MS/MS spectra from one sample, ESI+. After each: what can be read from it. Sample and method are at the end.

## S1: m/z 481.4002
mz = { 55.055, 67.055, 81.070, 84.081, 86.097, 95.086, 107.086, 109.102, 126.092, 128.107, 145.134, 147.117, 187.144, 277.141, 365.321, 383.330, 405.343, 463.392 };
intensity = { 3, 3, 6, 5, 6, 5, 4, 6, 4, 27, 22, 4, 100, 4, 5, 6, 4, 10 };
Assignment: Ion C28H53N2O4+, likely [M+H]+ of C28H52N2O4; structure open. A better scan would help confirm this. (p = 0.72). Elutes at 4.3 min.
Assigned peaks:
- 81.070 C6H9+
- 84.081 C5H10N+
- 86.097 C5H12N+
- 95.086 C7H11+
- 109.102 C8H13+
- 128.107 C7H14NO+
- 145.134 C7H17N2O+
- 147.117 C11H15+
- 187.144 C9H19N2O2+
- 365.321 C27H41+
- 383.330 C27H43O+ (loss of CH10N2O3)
- 463.392 C28H51N2O3+ (loss of H2O)

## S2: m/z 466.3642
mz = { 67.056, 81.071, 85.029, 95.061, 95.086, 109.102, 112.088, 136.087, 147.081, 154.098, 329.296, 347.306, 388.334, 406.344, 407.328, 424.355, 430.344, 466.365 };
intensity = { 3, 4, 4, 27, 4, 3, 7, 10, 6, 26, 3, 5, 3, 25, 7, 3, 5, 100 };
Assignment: Ranked ion formulas (unconfirmed): C26H48N3O4+ (94% of fragment height). The first would be C26H47N3O4 as [M+H]+. If C26H48N3O4+: fragments: 430.344 C26H44N3O2+, 424.355 C24H46N3O3+, 407.328 C24H43N2O3+, 406.344 C24H44N3O2+, 388.334 C24H42N3O+, 347.306 C22H39N2O+, 329.296 C22H37N2+, 154.098 C7H12N3O+, 147.081 C10H11O+, 136.087 C7H10N3+, 112.088 C5H10N3+, 109.102 C8H13+, 95.086 C7H11+, 95.061 C5H7N2+, 85.029 C4H5O2+, 81.071 C6H9+. Losses from the precursor: 2 H2O to 430.344, C2H4O2 to 406.344. Elutes at 4.5 min.

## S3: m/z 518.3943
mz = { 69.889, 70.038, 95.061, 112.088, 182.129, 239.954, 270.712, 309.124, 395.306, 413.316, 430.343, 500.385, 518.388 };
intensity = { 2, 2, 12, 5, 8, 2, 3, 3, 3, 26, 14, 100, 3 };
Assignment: Ranked ion formulas (unconfirmed): C30H52N3O4+ (74% of fragment height). The first would be C30H51N3O4 as [M+H]+. If C30H52N3O4+: peaks explained: 500.385 C30H50N3O3+, 430.343 C26H44N3O2+, 413.316 C26H41N2O2+, 182.129 C9H16N3O+, 112.088 C5H10N3+, 95.061 C5H7N2+. Losses from the precursor: H2O to 500.385. Elutes at 4.5 min.

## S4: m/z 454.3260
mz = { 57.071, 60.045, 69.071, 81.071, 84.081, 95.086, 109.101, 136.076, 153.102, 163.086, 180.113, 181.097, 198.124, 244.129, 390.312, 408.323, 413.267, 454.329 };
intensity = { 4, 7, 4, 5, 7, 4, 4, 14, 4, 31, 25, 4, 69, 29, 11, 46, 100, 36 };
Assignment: Losses from the precursor: CH2O2 to 408.323, CH2O2 + H2O to 390.312. Low-mass fragments fit 136.076 C8H10NO+, 84.081 C5H10N+, 81.071 C6H9+, 60.045 C2H6NO+. Elutes at 4.7 min.

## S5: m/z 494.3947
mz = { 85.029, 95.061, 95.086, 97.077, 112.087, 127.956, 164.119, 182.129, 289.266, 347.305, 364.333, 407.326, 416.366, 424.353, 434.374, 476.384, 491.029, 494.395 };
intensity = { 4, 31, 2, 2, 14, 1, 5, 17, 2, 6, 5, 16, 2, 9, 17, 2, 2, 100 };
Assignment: Ranked ion formulas (unconfirmed): C28H52N3O4+ (87% of fragment height). The first would be C28H51N3O4 as [M+H]+. If C28H52N3O4+: assigned ions: 476.384 C28H50N3O3+, 434.374 C26H48N3O2+, 424.353 C24H46N3O3+, 407.326 C24H43N2O3+, 364.333 C22H42N3O+, 182.129 C9H16N3O+, 164.119 C9H14N3+, 112.087 C5H10N3+, 97.077 C5H9N2+, 95.086 C7H11+, 95.061 C5H7N2+, 85.029 C4H5O2+. Losses from the precursor: C2H4O2 to 434.374. Elutes at 4.7 min.

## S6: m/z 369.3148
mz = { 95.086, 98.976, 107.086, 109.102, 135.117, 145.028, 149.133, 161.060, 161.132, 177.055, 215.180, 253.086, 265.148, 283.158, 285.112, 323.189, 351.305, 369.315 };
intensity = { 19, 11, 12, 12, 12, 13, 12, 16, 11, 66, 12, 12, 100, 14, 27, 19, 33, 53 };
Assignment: Best ion formula, uncertain: C26H41O+. Another ion of the same compound would help confirm this. Much of the strong signal is not assigned to this ion. Elutes at 4.7 min.

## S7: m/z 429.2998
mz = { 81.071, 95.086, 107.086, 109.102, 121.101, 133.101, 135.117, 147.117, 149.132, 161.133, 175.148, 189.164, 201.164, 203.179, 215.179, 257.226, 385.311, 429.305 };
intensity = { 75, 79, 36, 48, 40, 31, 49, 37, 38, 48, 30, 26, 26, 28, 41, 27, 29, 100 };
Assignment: Ranked ion formulas (unconfirmed): C27H41O4+ (96% of fragment height). If C27H41O4+: assigned ions: 385.311 C26H41O2+, 257.226 C19H29+, 215.179 C16H23+, 201.164 C15H21+, 189.164 C14H21+, 175.148 C13H19+, 161.133 C12H17+, 149.132 C11H17+, 147.117 C11H15+, 135.117 C10H15+, 133.101 C10H13+, 121.101 C9H13+, 109.102 C8H13+, 107.086 C8H11+, 95.086 C7H11+, 81.071 C6H9+. Losses from the precursor: CO2 to 385.311. Elutes at 4.8 min.

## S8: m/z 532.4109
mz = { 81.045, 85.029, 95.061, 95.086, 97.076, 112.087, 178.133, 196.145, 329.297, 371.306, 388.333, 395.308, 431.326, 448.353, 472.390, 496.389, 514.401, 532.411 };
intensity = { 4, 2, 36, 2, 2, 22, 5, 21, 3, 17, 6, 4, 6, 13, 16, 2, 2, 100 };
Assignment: Ranked ion formulas (unconfirmed): C31H54N3O4+ (89% of fragment height). The first would be C31H53N3O4 as [M+H]+. If C31H54N3O4+: peaks explained: 514.401 C31H52N3O3+, 496.389 C31H50N3O2+, 472.390 C29H50N3O2+, 448.353 C26H46N3O3+, 431.326 C26H43N2O3+, 388.333 C24H42N3O+, 371.306 C24H39N2O+, 329.297 C22H37N2+, 196.145 C10H18N3O+, 178.133 C10H16N3+, 112.087 C5H10N3+, 97.076 C5H9N2+, 95.086 C7H11+, 95.061 C5H7N2+, 85.029 C4H5O2+, 81.045 C4H5N2+. Losses from the precursor: C2H4O2 to 472.390. Elutes at 4.8 min.

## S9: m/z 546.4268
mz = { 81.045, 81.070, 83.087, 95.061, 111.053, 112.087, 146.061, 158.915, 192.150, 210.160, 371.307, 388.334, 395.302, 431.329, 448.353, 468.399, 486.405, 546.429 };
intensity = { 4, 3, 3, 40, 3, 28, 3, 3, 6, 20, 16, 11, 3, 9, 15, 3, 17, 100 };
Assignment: Best ion formula, uncertain: C32H56N3O4+. (p = 0.83). Elutes at 5.0 min.
Assigned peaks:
- 81.045 C4H5N2+
- 81.070 C6H9+
- 83.087 C6H11+
- 95.061 C5H7N2+
- 112.087 C5H10N3+
- 146.061 C9H8NO+
- 192.150 C11H18N3+
- 210.160 C11H20N3O+
- 371.307 C24H39N2O+
- 388.334 C24H42N3O+
- 431.329 C26H43N2O3+
- 448.353 C26H46N3O3+ (loss of C6H10O)
- 486.405 C30H52N3O2+ (loss of C2H4O2)
- 546.429 C32H56N3O4+ precursor

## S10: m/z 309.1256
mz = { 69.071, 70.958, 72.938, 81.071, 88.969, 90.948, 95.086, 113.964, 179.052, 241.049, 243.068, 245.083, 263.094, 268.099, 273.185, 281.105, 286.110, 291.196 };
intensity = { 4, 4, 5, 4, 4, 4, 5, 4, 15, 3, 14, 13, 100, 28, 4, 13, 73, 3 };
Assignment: Likely iron adduct ion: FeC14H25N2O2+. (p = 0.58). Elutes at 5.0 min.

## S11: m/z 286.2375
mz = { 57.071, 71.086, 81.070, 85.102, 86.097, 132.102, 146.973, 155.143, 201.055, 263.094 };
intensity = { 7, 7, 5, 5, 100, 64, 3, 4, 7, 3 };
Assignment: [M+H]+ of C16H31NO3; a weak lead is 2-(decanoylamino)hexanoic acid, CCCCCCCCCC(=O)NC(CCCC)C(=O)O or something close to it. (p = 0.51). Elutes at 5.1 min.
Assigned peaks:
- 57.071 C4H9+
- 71.086 C5H11+
- 81.070 C6H9+
- 85.102 C6H13+
- 86.097 C5H12N+
- 132.102 C6H14NO2+
- 155.143 C10H19O+
Candidates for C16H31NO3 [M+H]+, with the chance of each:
- 30% Leu-C10:0, CCCCCCCCCC(=O)NC(CC(C)C)C(=O)O
- 4% 2-(decanoylamino)hexanoic acid, CCCCCCCCCC(=O)NC(CCCC)C(=O)O
- 3% 2-(decanoylamino)-3-methylpentanoic acid, CCCCCCCCCC(=O)NC(C(=O)O)C(C)CC (in silico)
- 63% none of these

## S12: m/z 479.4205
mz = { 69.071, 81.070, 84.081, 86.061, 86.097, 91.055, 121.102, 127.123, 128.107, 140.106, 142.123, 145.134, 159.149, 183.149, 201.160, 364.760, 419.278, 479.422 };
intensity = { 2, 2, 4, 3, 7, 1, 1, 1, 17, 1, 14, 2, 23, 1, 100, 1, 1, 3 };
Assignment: Best ion formula, uncertain: C29H55N2O3+. (p = 0.72). Elutes at 5.3 min.
Assigned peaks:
- 86.097 C5H12N+
- 128.107 C7H14NO+
- 142.123 C8H16NO+
- 159.149 C8H19N2O+
- 201.160 C10H21N2O2+
- 479.422 C29H55N2O3+ precursor

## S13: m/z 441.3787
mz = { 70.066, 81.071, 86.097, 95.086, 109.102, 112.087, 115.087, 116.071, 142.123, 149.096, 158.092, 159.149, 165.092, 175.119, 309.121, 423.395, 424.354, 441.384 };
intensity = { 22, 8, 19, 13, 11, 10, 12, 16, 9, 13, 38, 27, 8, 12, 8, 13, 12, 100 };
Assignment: Losses from the precursor: NH3 to 424.354. Low-mass fragments fit 159.149 C8H19N2O+, 142.123 C8H16NO+, 116.071 C5H10NO2+, 115.087 C5H11N2O+, 112.087 C5H10N3+, 95.086 C7H11+, 86.097 C5H12N+, 81.071 C6H9+, 70.066 C4H8N+. Elutes at 5.5 min.

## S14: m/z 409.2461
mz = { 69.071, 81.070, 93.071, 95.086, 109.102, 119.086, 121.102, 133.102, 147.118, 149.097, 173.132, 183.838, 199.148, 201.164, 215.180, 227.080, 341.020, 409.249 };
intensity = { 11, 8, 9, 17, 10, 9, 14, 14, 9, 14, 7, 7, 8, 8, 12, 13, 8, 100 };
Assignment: [M+K]+ of C20H38N2O4; a weak lead is 4-amino-2-(hexadecanoylamino)-4-oxobutanoic acid, CCCCCCCCCCCCCCCC(=O)NC(CC(N)=O)C(=O)O or something close to it. Another ion of the same compound would help confirm this. (p = 0.57). Elutes at 5.5 min.
Assigned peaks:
- 69.071 C5H9+
- 81.070 C6H9+
- 93.071 C7H9+
- 95.086 C7H11+
- 109.102 C8H13+
- 119.086 C9H11+
- 121.102 C9H13+
- 133.102 C10H13+
- 147.118 C11H15+
- 149.097 C10H13O+
- 173.132 C13H17+
- 199.148 C15H19+
- 201.164 C15H21+
- 215.180 C16H23+
- 227.080 C8H16KN2O3+
- 409.249 C20H38KN2O4+ precursor

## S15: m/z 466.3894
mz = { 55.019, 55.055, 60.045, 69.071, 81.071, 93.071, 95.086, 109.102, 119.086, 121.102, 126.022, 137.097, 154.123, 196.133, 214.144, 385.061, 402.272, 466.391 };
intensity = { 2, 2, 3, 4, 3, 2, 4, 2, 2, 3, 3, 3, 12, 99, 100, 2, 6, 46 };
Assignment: Best ion formula, uncertain: C28H52NO4+. (p = 0.73). Elutes at 5.6 min.
Assigned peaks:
- 154.123 C9H16NO+
- 196.133 C11H18NO2+
- 214.144 C11H20NO3+
- 466.391 C28H52NO4+ precursor

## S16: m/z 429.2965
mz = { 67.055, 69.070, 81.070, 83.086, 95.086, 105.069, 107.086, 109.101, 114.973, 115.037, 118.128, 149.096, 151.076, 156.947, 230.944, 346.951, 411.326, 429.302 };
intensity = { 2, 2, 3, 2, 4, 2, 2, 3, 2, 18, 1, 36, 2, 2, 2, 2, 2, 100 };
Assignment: Ranked ion formulas (unconfirmed): C25H42NaO4+ (69% of fragment height). Low-mass fragments fit 149.096 C10H13O+, 109.101 C8H13+, 107.086 C8H11+, 95.086 C7H11+, 83.086 C6H11+, 81.070 C6H9+, 69.070 C5H9+. Elutes at 5.6 min.

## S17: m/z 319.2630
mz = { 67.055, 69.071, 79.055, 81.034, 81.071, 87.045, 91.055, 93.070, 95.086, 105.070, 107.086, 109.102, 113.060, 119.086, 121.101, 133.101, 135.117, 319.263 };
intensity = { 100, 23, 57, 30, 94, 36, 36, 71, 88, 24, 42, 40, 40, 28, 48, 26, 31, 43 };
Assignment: A weak lead: FA 20:3;O methyl ester, C21H36O3, [M+H-H2O]+. (p = 0.70). Elutes at 5.7 min.
Assigned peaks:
- 67.055 C5H7+
- 69.071 C5H9+
- 79.055 C6H7+
- 81.034 C5H5O+
- 81.071 C6H9+
- 87.045 C4H7O2+
- 91.055 C7H7+
- 93.070 C7H9+
- 95.086 C7H11+
- 105.070 C8H9+
- 107.086 C8H11+
- 109.102 C8H13+
- 113.060 C6H9O2+
- 119.086 C9H11+
- 121.101 C9H13+
- 133.101 C10H13+
- 135.117 C10H15+
- 319.263 C21H35O2+ precursor

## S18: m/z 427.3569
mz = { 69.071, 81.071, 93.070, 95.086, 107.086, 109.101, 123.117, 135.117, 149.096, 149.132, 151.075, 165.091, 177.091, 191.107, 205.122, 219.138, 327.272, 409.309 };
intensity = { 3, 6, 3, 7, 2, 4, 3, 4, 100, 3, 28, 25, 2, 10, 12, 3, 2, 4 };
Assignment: Ion C29H47O2+, likely [M+H]+ of C29H46O2; structure open. Class: Prenol lipids. (p = 0.84). Elutes at 5.8 min.
Assigned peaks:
- 81.071 C6H9+
- 95.086 C7H11+
- 109.101 C8H13+
- 149.096 C10H13O+
- 151.075 C9H11O2+
- 165.091 C10H13O2+
- 191.107 C12H15O2+
- 205.122 C13H17O2+
Candidates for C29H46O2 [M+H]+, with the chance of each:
- 43% CC(C)=CCCC(C)=CCCC(C)CCCC1(C)CCc2c(C)c(O)c(C)c(C)c2O1
- 11% CC(C)=CCCC(C)=CCCC(C)=CCCC(C)CCc1c(C)c(O)c(C)c(C)c1O
- 46% none of these

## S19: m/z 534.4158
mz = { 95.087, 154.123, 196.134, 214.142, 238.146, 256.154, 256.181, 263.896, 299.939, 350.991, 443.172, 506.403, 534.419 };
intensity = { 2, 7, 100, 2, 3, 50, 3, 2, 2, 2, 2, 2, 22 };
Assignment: Best ion formula, uncertain: C32H56NO5+. (p = 0.72). Elutes at 5.9 min.
Assigned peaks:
- 154.123 C9H16NO+
- 196.134 C11H18NO2+
- 256.154 C13H22NO4+
- 534.419 C32H56NO5+ precursor

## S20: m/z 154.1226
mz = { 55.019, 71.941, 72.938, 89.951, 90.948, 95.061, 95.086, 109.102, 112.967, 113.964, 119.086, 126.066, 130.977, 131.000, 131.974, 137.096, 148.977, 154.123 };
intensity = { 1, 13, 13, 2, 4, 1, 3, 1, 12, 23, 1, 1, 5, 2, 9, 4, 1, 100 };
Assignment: The ion is C9H16NO+. Elutes at 6.0 min.

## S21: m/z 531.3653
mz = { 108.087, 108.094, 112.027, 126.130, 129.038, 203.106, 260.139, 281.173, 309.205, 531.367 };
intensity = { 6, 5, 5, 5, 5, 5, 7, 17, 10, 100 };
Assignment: The ion is C30H52NaO6+. A better scan would help confirm this. (p = 0.90). Elutes at 6.1 min.
Assigned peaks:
- 260.139 C14H21NaO3+•
- 281.173 C14H26NaO4+
- 309.205 C16H30NaO4+
- 531.367 C30H52NaO6+ precursor

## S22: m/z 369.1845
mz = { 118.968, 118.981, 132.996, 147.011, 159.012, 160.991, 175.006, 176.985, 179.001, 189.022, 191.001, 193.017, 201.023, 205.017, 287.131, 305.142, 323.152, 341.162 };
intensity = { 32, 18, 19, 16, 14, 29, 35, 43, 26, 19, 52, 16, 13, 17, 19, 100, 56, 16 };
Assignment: Unknown. Elutes at 6.2 min.

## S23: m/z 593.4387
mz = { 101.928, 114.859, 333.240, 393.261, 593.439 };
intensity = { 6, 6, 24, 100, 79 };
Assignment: Best ion formula, uncertain: C33H62NaO7+. Elutes at 6.2 min.
Assigned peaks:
- 333.240 C19H34NaO3+
- 393.261 C21H38NaO5+
- 593.439 C33H62NaO7+ precursor

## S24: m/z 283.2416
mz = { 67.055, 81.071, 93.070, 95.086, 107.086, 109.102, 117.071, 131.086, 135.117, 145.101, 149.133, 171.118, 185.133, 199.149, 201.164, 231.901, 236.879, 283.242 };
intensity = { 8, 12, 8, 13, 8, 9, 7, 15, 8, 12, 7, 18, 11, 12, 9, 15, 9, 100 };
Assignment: Best ion formula, uncertain: C21H31+. (p = 0.79). Elutes at 6.3 min.
Assigned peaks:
- 67.055 C5H7+
- 81.071 C6H9+
- 93.070 C7H9+
- 95.086 C7H11+
- 107.086 C8H11+
- 109.102 C8H13+
- 117.071 C9H9+
- 131.086 C10H11+
- 135.117 C10H15+
- 145.101 C11H13+
- 149.133 C11H17+
- 171.118 C13H15+
- 185.133 C14H17+ (loss of C7H14)
- 199.149 C15H19+ (loss of C6H12)
- 201.164 C15H21+ (loss of C6H10)
- 283.242 C21H31+ precursor

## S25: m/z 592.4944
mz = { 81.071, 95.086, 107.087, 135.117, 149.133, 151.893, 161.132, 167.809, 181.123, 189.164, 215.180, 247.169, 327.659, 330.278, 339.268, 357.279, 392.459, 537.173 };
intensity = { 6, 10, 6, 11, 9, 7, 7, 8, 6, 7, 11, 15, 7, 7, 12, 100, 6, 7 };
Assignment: Best ion formula, uncertain: C36H66NO5+. Much of the strong signal is not assigned to this ion. Elutes at 7.6 min.

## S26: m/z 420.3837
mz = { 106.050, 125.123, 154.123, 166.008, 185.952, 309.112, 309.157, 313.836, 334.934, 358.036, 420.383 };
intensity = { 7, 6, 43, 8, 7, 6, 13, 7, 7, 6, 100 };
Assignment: The ion is C27H50NO2+. Elutes at 7.6 min.

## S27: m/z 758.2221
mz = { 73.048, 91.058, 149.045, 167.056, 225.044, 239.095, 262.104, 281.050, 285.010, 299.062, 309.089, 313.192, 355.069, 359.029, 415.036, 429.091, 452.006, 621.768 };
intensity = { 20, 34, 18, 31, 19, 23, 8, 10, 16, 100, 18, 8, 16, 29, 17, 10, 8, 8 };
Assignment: Reads as siloxane background ion. (p = 0.95). Elutes at 9.8 min.

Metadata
Species: Homo sapiens
Instrument: Q Exactive
Clinical group: rheumatoid arthritis
Extract: methanol-water (1:1)
Method: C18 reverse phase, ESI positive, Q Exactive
Treatment: anti-inflammatory diet
Time: visit T3
Material: feces
Study: Pilot Anti-inflammatory Diet in Rheumatoid Arthritis Patients with Active Disease
Accession: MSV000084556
